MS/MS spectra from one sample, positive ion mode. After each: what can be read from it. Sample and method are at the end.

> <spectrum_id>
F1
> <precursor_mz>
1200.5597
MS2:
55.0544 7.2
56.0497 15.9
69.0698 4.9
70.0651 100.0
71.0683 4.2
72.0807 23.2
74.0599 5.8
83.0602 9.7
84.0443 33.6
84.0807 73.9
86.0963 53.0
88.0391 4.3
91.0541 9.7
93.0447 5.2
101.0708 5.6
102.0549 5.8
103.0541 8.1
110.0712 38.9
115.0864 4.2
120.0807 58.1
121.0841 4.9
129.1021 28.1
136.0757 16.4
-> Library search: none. Formula: undetermined. Fragments with one fitting formula: 136.0757 C8H10NO+, 129.1021 C6H13N2O+, 120.0807 C8H10N+, 110.0712 C5H8N3+, 103.0541 C8H7+, 102.0549 C4H8NO2+, 101.0708 C4H9N2O+, 93.0447 C5H5N2+, 91.0541 C7H7+, 86.0963 C5H12N+, 84.0807 C5H10N+, 84.0443 C4H6NO+, 83.0602 C4H7N2+, 74.0599 C3H8NO+, 72.0807 C4H10N+, 70.0651 C4H8N+, 56.0497 C3H6N+, 55.0544 C4H7+. Possible markers: 136.0757 (tyrosine immonium), 120.0807 (phenylalanine immonium), 110.0712 (histidine immonium). Eluted at 287 s.

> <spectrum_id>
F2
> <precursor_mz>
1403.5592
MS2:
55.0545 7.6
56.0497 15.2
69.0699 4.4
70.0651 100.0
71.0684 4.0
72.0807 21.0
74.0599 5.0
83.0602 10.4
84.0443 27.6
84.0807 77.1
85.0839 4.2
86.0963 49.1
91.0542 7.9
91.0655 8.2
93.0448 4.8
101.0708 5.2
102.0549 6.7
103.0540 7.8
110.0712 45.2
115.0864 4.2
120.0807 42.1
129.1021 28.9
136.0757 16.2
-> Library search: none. Formula: undetermined. Fragments with one fitting formula: 136.0757 C8H10NO+, 129.1021 C6H13N2O+, 120.0807 C8H10N+, 110.0712 C5H8N3+, 103.0540 C8H7+, 102.0549 C4H8NO2+, 101.0708 C4H9N2O+, 91.0542 C7H7+, 86.0963 C5H12N+, 84.0807 C5H10N+, 84.0443 C4H6NO+, 83.0602 C4H7N2+, 72.0807 C4H10N+, 70.0651 C4H8N+, 56.0497 C3H6N+, 55.0545 C4H7+. Possible markers: 136.0757 (tyrosine immonium), 120.0807 (phenylalanine immonium), 110.0712 (histidine immonium). Eluted at 287 s.

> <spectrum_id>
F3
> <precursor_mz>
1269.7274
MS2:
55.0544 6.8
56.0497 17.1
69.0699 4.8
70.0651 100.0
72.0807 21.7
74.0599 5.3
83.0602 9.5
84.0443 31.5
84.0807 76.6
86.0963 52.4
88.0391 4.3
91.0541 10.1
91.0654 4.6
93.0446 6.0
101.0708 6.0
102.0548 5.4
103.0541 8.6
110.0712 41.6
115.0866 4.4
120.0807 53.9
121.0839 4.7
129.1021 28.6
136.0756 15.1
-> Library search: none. Formula: undetermined. Fragments with one fitting formula: 136.0756 C8H10NO+, 129.1021 C6H13N2O+, 120.0807 C8H10N+, 110.0712 C5H8N3+, 103.0541 C8H7+, 102.0548 C4H8NO2+, 101.0708 C4H9N2O+, 93.0446 C5H5N2+, 91.0541 C7H7+, 86.0963 C5H12N+, 84.0807 C5H10N+, 84.0443 C4H6NO+, 83.0602 C4H7N2+, 74.0599 C3H8NO+, 72.0807 C4H10N+, 70.0651 C4H8N+, 56.0497 C3H6N+, 55.0544 C4H7+. Possible markers: 136.0756 (tyrosine immonium), 120.0807 (phenylalanine immonium), 110.0712 (histidine immonium). Eluted at 287 s.

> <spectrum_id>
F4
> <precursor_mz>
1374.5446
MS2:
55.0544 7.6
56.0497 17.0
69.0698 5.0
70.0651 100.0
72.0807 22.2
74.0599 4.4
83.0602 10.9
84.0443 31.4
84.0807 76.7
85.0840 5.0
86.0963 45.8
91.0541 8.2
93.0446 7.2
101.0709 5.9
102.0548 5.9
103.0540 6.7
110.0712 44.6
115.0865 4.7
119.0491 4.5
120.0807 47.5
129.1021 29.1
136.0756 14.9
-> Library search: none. Formula: undetermined. Fragments with one fitting formula: 136.0756 C8H10NO+, 129.1021 C6H13N2O+, 120.0807 C8H10N+, 110.0712 C5H8N3+, 103.0540 C8H7+, 102.0548 C4H8NO2+, 101.0709 C4H9N2O+, 93.0446 C5H5N2+, 91.0541 C7H7+, 86.0963 C5H12N+, 84.0807 C5H10N+, 84.0443 C4H6NO+, 83.0602 C4H7N2+, 72.0807 C4H10N+, 70.0651 C4H8N+, 69.0698 C5H9+, 56.0497 C3H6N+, 55.0544 C4H7+. Possible markers: 120.0807 (phenylalanine immonium), 110.0712 (histidine immonium), 86.0963 (leucine or isoleucine immonium). Eluted at 287 s.

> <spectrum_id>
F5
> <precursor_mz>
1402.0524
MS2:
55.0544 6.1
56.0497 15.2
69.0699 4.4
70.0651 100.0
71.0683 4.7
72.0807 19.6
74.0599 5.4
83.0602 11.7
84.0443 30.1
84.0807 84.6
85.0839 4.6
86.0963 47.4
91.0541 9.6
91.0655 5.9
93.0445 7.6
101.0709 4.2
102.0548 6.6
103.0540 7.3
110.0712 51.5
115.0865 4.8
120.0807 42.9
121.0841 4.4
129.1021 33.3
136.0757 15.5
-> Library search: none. Formula: undetermined. Fragments with one fitting formula: 136.0757 C8H10NO+, 129.1021 C6H13N2O+, 120.0807 C8H10N+, 110.0712 C5H8N3+, 103.0540 C8H7+, 102.0548 C4H8NO2+, 93.0445 C5H5N2+, 91.0541 C7H7+, 86.0963 C5H12N+, 84.0807 C5H10N+, 84.0443 C4H6NO+, 83.0602 C4H7N2+, 74.0599 C3H8NO+, 72.0807 C4H10N+, 70.0651 C4H8N+, 56.0497 C3H6N+, 55.0544 C4H7+. Possible markers: 136.0757 (tyrosine immonium), 120.0807 (phenylalanine immonium), 110.0712 (histidine immonium). Eluted at 288 s.

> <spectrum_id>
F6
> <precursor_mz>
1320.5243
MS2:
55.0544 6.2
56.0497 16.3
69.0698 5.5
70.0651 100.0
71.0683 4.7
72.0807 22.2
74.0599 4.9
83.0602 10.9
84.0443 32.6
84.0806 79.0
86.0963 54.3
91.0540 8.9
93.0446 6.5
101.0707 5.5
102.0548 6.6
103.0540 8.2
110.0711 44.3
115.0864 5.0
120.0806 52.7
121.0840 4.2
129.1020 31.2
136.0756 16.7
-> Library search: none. Formula: undetermined. Fragments with one fitting formula: 136.0756 C8H10NO+, 129.1020 C6H13N2O+, 120.0806 C8H10N+, 115.0864 C5H11N2O+, 110.0711 C5H8N3+, 103.0540 C8H7+, 102.0548 C4H8NO2+, 101.0707 C4H9N2O+, 93.0446 C5H5N2+, 91.0540 C7H7+, 86.0963 C5H12N+, 84.0806 C5H10N+, 84.0443 C4H6NO+, 83.0602 C4H7N2+, 72.0807 C4H10N+, 70.0651 C4H8N+, 69.0698 C5H9+, 56.0497 C3H6N+, 55.0544 C4H7+. Possible markers: 136.0756 (tyrosine immonium), 120.0806 (phenylalanine immonium), 110.0711 (histidine immonium). Eluted at 288 s.

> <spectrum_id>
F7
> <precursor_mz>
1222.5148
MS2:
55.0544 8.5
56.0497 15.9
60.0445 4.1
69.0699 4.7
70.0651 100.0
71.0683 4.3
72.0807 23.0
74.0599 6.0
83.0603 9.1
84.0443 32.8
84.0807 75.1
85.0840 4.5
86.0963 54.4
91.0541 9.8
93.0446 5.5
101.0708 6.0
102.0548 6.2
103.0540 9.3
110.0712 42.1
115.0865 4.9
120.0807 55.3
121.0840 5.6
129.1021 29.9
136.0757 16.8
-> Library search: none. Formula: undetermined. Fragments with one fitting formula: 136.0757 C8H10NO+, 129.1021 C6H13N2O+, 120.0807 C8H10N+, 110.0712 C5H8N3+, 103.0540 C8H7+, 102.0548 C4H8NO2+, 101.0708 C4H9N2O+, 93.0446 C5H5N2+, 91.0541 C7H7+, 86.0963 C5H12N+, 84.0807 C5H10N+, 84.0443 C4H6NO+, 83.0603 C4H7N2+, 74.0599 C3H8NO+, 72.0807 C4H10N+, 70.0651 C4H8N+, 56.0497 C3H6N+, 55.0544 C4H7+. Possible markers: 136.0757 (tyrosine immonium), 120.0807 (phenylalanine immonium), 110.0712 (histidine immonium). Eluted at 288 s.

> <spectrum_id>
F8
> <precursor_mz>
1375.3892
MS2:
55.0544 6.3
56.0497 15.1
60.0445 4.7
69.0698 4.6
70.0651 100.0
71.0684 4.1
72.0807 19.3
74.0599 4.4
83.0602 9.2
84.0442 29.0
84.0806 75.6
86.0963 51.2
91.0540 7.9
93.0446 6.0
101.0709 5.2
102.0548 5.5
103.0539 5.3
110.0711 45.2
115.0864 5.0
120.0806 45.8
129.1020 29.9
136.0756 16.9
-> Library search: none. Formula: undetermined. Fragments with one fitting formula: 136.0756 C8H10NO+, 129.1020 C6H13N2O+, 120.0806 C8H10N+, 110.0711 C5H8N3+, 103.0539 C8H7+, 102.0548 C4H8NO2+, 101.0709 C4H9N2O+, 93.0446 C5H5N2+, 91.0540 C7H7+, 86.0963 C5H12N+, 84.0806 C5H10N+, 84.0442 C4H6NO+, 83.0602 C4H7N2+, 72.0807 C4H10N+, 70.0651 C4H8N+, 56.0497 C3H6N+, 55.0544 C4H7+. Possible markers: 136.0756 (tyrosine immonium), 120.0806 (phenylalanine immonium), 110.0711 (histidine immonium). Eluted at 288 s.

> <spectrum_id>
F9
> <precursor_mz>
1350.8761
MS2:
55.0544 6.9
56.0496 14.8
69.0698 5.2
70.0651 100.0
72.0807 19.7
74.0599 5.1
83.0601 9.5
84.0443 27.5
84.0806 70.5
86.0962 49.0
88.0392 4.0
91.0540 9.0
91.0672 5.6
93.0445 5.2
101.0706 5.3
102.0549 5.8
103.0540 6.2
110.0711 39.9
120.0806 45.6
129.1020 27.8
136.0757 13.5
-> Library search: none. Formula: undetermined. Fragments with one fitting formula: 136.0757 C8H10NO+, 129.1020 C6H13N2O+, 120.0806 C8H10N+, 110.0711 C5H8N3+, 103.0540 C8H7+, 102.0549 C4H8NO2+, 101.0706 C4H9N2O+, 93.0445 C5H5N2+, 91.0540 C7H7+, 86.0962 C5H12N+, 84.0806 C5H10N+, 84.0443 C4H6NO+, 83.0601 C4H7N2+, 74.0599 C3H8NO+, 72.0807 C4H10N+, 70.0651 C4H8N+, 69.0698 C5H9+, 56.0496 C3H6N+, 55.0544 C4H7+. Possible markers: 120.0806 (phenylalanine immonium), 110.0711 (histidine immonium), 86.0962 (leucine or isoleucine immonium). Eluted at 288 s.

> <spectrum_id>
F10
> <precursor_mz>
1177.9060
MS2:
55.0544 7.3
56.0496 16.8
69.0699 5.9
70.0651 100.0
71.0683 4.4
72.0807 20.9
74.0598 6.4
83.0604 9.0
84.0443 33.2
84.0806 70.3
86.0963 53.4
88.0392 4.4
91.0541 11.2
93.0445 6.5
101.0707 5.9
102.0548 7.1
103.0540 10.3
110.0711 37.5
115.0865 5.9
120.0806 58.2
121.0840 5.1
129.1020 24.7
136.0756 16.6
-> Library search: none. Formula: undetermined. Fragments with one fitting formula: 136.0756 C8H10NO+, 129.1020 C6H13N2O+, 120.0806 C8H10N+, 115.0865 C5H11N2O+, 110.0711 C5H8N3+, 103.0540 C8H7+, 102.0548 C4H8NO2+, 101.0707 C4H9N2O+, 93.0445 C5H5N2+, 91.0541 C7H7+, 86.0963 C5H12N+, 84.0806 C5H10N+, 84.0443 C4H6NO+, 83.0604 C4H7N2+, 74.0598 C3H8NO+, 72.0807 C4H10N+, 70.0651 C4H8N+, 69.0699 C5H9+, 56.0496 C3H6N+, 55.0544 C4H7+. Possible markers: 136.0756 (tyrosine immonium), 120.0806 (phenylalanine immonium), 110.0711 (histidine immonium). Eluted at 288 s.

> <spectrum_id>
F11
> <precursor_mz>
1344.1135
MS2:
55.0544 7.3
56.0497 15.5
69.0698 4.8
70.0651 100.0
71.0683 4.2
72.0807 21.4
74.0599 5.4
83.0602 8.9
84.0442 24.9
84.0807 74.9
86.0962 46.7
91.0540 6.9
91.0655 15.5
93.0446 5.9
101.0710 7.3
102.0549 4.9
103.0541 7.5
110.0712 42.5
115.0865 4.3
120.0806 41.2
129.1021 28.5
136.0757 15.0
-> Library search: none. Formula: undetermined. Fragments with one fitting formula: 136.0757 C8H10NO+, 129.1021 C6H13N2O+, 120.0806 C8H10N+, 110.0712 C5H8N3+, 103.0541 C8H7+, 101.0710 C4H9N2O+, 93.0446 C5H5N2+, 91.0540 C7H7+, 86.0962 C5H12N+, 84.0807 C5H10N+, 84.0442 C4H6NO+, 83.0602 C4H7N2+, 74.0599 C3H8NO+, 72.0807 C4H10N+, 70.0651 C4H8N+, 56.0497 C3H6N+, 55.0544 C4H7+. Possible markers: 136.0757 (tyrosine immonium), 120.0806 (phenylalanine immonium), 110.0712 (histidine immonium). Eluted at 289 s.

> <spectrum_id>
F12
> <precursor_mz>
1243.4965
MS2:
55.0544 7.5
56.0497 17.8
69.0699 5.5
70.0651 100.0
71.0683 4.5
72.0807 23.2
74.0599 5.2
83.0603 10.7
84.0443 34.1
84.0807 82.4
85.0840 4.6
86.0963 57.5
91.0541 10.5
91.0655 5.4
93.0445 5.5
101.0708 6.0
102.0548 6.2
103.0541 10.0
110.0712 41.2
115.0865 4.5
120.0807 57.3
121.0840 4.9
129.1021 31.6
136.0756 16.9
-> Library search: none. Formula: undetermined. Fragments with one fitting formula: 136.0756 C8H10NO+, 129.1021 C6H13N2O+, 120.0807 C8H10N+, 110.0712 C5H8N3+, 103.0541 C8H7+, 102.0548 C4H8NO2+, 101.0708 C4H9N2O+, 93.0445 C5H5N2+, 91.0541 C7H7+, 86.0963 C5H12N+, 84.0807 C5H10N+, 84.0443 C4H6NO+, 83.0603 C4H7N2+, 74.0599 C3H8NO+, 72.0807 C4H10N+, 70.0651 C4H8N+, 69.0699 C5H9+, 56.0497 C3H6N+, 55.0544 C4H7+. Possible markers: 136.0756 (tyrosine immonium), 120.0807 (phenylalanine immonium), 110.0712 (histidine immonium). Eluted at 289 s.

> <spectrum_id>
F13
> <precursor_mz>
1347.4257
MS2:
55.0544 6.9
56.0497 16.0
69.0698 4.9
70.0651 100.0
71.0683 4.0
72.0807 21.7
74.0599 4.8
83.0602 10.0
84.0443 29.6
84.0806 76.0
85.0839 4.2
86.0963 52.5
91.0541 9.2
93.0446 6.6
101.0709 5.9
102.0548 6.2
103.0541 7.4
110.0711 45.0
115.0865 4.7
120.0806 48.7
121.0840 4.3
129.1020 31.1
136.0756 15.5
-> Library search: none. Formula: undetermined. Fragments with one fitting formula: 136.0756 C8H10NO+, 129.1020 C6H13N2O+, 120.0806 C8H10N+, 110.0711 C5H8N3+, 103.0541 C8H7+, 102.0548 C4H8NO2+, 101.0709 C4H9N2O+, 93.0446 C5H5N2+, 91.0541 C7H7+, 86.0963 C5H12N+, 84.0806 C5H10N+, 84.0443 C4H6NO+, 83.0602 C4H7N2+, 72.0807 C4H10N+, 70.0651 C4H8N+, 56.0497 C3H6N+, 55.0544 C4H7+. Possible markers: 136.0756 (tyrosine immonium), 120.0806 (phenylalanine immonium), 110.0711 (histidine immonium). Eluted at 289 s.

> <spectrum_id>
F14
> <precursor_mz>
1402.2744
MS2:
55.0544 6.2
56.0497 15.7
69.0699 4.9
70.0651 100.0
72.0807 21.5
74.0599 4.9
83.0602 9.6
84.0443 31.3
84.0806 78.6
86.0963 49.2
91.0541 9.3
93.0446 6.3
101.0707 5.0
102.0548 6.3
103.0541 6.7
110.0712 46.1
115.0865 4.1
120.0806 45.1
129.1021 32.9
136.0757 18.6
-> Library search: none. Formula: undetermined. Fragments with one fitting formula: 136.0757 C8H10NO+, 129.1021 C6H13N2O+, 120.0806 C8H10N+, 110.0712 C5H8N3+, 103.0541 C8H7+, 102.0548 C4H8NO2+, 93.0446 C5H5N2+, 91.0541 C7H7+, 86.0963 C5H12N+, 84.0806 C5H10N+, 84.0443 C4H6NO+, 83.0602 C4H7N2+, 72.0807 C4H10N+, 70.0651 C4H8N+, 56.0497 C3H6N+, 55.0544 C4H7+. Possible markers: 136.0757 (tyrosine immonium), 120.0806 (phenylalanine immonium), 110.0712 (histidine immonium). Eluted at 289 s.

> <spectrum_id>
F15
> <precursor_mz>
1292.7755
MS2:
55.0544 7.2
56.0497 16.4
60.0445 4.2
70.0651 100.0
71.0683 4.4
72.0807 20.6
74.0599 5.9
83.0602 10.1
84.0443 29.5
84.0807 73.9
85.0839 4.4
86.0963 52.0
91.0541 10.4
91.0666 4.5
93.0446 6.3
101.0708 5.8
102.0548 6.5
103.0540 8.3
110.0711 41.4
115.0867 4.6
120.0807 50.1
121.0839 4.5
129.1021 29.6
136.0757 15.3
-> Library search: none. Formula: undetermined. Fragments with one fitting formula: 136.0757 C8H10NO+, 129.1021 C6H13N2O+, 120.0807 C8H10N+, 110.0711 C5H8N3+, 103.0540 C8H7+, 102.0548 C4H8NO2+, 101.0708 C4H9N2O+, 93.0446 C5H5N2+, 91.0541 C7H7+, 86.0963 C5H12N+, 84.0807 C5H10N+, 84.0443 C4H6NO+, 83.0602 C4H7N2+, 74.0599 C3H8NO+, 72.0807 C4H10N+, 70.0651 C4H8N+, 56.0497 C3H6N+, 55.0544 C4H7+. Possible markers: 136.0757 (tyrosine immonium), 120.0807 (phenylalanine immonium), 110.0711 (histidine immonium). Eluted at 289 s.

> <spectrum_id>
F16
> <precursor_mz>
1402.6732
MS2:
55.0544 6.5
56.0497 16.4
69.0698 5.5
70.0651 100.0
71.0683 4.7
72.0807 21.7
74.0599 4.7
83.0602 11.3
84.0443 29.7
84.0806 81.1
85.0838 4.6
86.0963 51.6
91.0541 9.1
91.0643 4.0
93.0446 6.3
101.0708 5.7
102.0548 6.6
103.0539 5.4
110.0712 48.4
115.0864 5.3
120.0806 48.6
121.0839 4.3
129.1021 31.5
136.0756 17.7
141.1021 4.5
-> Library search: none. Formula: undetermined. Fragments with one fitting formula: 136.0756 C8H10NO+, 129.1021 C6H13N2O+, 120.0806 C8H10N+, 115.0864 C5H11N2O+, 110.0712 C5H8N3+, 103.0539 C8H7+, 102.0548 C4H8NO2+, 101.0708 C4H9N2O+, 93.0446 C5H5N2+, 91.0541 C7H7+, 86.0963 C5H12N+, 84.0806 C5H10N+, 84.0443 C4H6NO+, 83.0602 C4H7N2+, 72.0807 C4H10N+, 70.0651 C4H8N+, 69.0698 C5H9+, 56.0497 C3H6N+, 55.0544 C4H7+. Possible markers: 136.0756 (tyrosine immonium), 120.0806 (phenylalanine immonium), 110.0712 (histidine immonium). Eluted at 289 s.

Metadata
Organism or sample type: Mus musculus
Instrument: Q Exactive
Material: blood serum
Extract: 70% methanol
Genotype: wild type
Project: BAAT knockout mouse metabolome
Tags: Mouse, bile acid, BAAT
MassIVE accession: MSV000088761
